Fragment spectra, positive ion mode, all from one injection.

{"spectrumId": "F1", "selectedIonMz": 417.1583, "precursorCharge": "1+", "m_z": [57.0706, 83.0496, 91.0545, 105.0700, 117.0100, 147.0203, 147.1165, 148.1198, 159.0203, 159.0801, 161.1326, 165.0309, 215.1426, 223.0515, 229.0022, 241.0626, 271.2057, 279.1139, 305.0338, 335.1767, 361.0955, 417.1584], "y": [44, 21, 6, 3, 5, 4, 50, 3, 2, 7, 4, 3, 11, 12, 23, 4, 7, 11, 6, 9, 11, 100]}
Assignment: Tentatively CC(C)(C)c1ccc(OP2OCC3(COP(O)OC3)CO2)c(C(C)(C)C)c1 or a related isomer (C19H30O6P2, [M+H]+). (p = 0.51). Retention 3.2 min.
Chance of each structure for C19H30O6P2 [M+H]+: CC(C)(C)c1ccc(OP2OCC3(COP(O)OC3)CO2)c(C(C)(C)C)c1, p=0.39; something else, p=0.61
Peak formulas, by exact mass: m/z 57.0706 C4H9+; m/z 83.0496 C5H7O+; m/z 91.0545 C7H7+; m/z 105.0700 C8H9+; m/z 147.0203 C5H8O3P+; m/z 147.1165 C11H15+; m/z 159.0203 C6H8O3P+; m/z 159.0801 C11H11O+; m/z 161.1326 C12H17+; m/z 215.1426 C15H19O+; m/z 223.0515 C11H12O3P+ loss of C8H19O3P; m/z 229.0022 C5H11O6P2+ loss of C14H20; m/z 279.1139 C15H20O3P+ loss of C4H11O3P; m/z 305.0338 C11H15O6P2+ loss of C8H16; m/z 335.1767 C19H28O3P+ loss of H3O3P; m/z 417.1584 precursor

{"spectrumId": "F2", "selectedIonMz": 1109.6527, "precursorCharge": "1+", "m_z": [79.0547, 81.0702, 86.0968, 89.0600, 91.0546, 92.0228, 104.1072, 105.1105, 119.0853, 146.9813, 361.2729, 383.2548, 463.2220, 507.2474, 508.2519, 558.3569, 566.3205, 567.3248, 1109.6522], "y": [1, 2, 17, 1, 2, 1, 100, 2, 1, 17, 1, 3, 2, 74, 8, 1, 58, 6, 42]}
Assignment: Ion formula probably C56H100N2NaO14P2+. Likely class: Glycerophospholipids. (p = 0.88). Retention 3.2 min.
Peak formulas, by exact mass: m/z 86.0968 C5H12N+; m/z 104.1072 C5H14NO+; m/z 1109.6522 precursor

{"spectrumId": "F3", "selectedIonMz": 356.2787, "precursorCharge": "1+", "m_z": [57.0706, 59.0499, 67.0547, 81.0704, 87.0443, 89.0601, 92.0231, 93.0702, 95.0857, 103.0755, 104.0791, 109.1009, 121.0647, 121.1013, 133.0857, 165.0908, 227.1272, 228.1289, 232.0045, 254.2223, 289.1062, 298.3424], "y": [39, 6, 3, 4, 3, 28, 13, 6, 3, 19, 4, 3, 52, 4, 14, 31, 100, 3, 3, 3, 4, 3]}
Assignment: Composition C20H38NO4+; not identified further. (p = 1.00). Retention 3.2 min.
Peak formulas, by exact mass: m/z 57.0706 C4H9+; m/z 59.0499 C3H7O+; m/z 93.0702 C7H9+; m/z 103.0755 C5H11O2+; m/z 121.0647 C8H9O+; m/z 121.1013 C9H13+; m/z 165.0908 C10H13O2+ loss of C10H25NO2

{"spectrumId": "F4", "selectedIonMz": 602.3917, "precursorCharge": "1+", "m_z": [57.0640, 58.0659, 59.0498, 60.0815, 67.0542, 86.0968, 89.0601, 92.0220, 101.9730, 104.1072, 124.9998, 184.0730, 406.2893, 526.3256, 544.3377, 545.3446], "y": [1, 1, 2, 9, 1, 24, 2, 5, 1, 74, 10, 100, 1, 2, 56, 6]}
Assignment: Small ions: 104.1072 C5H14NO+, 86.0968 C5H12N+. Formula: undetermined. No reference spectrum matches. Retention 3.2 min.

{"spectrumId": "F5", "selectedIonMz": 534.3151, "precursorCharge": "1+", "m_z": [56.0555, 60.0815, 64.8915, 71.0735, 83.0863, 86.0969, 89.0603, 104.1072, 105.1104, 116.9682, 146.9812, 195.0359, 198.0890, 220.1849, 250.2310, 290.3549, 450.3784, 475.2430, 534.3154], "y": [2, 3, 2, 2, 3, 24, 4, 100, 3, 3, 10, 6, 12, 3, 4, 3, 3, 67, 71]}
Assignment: Tentatively the lipid LPC 16:0;O (C24H50NO8P, [M+Na]+). A better scan would help confirm this. (p = 0.90). Retention 3.2 min.
Peak formulas, by exact mass: m/z 86.0969 C5H12N+; m/z 104.1072 C5H14NO+; m/z 146.9812 C2H5NaO4P+; m/z 475.2430 C21H41NaO8P+ loss of C3H9N; m/z 534.3154 precursor

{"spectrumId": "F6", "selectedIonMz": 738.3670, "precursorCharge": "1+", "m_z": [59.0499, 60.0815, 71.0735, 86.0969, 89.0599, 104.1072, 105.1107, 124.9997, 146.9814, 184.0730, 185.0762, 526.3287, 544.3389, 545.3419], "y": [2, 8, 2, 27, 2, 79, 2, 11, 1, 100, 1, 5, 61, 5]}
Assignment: Small ions: 104.1072 C5H14NO+, 86.0969 C5H12N+. Formula: undetermined. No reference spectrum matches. Retention 3.2 min.

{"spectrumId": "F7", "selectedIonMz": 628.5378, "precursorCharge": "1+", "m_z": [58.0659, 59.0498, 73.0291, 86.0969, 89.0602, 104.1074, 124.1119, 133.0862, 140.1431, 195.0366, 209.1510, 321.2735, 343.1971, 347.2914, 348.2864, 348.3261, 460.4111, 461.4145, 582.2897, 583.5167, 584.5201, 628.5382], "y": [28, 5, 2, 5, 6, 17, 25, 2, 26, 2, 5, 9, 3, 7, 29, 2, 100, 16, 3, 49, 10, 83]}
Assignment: Losses from the precursor: CH3NO to 583.5167. Small ions: 140.1431 C9H18N+, 124.1119 C8H14N+, 104.1074 C5H14NO+, 89.0602 C4H9O2+, 86.0969 C5H12N+, 59.0498 C3H7O+. Formula: undetermined. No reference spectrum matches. Retention 3.2 min.

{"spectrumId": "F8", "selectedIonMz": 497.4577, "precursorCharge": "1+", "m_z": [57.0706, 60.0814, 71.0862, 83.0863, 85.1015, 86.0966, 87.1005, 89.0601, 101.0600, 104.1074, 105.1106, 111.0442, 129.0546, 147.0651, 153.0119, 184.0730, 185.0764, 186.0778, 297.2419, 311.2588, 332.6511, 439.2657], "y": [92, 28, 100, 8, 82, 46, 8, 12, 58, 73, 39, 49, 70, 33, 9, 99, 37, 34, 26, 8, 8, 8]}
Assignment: Small ions: 129.0546 C6H9O3+, 111.0442 C6H7O2+, 104.1074 C5H14NO+, 101.0600 C5H9O2+, 89.0601 C4H9O2+, 86.0966 C5H12N+, 85.1015 C6H13+, 71.0862 C5H11+, 60.0814 C3H10N+. Formula: undetermined. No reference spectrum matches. Retention 3.2 min.

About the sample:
Organism: Homo sapiens
Instrument: Q-Exactive MS
Study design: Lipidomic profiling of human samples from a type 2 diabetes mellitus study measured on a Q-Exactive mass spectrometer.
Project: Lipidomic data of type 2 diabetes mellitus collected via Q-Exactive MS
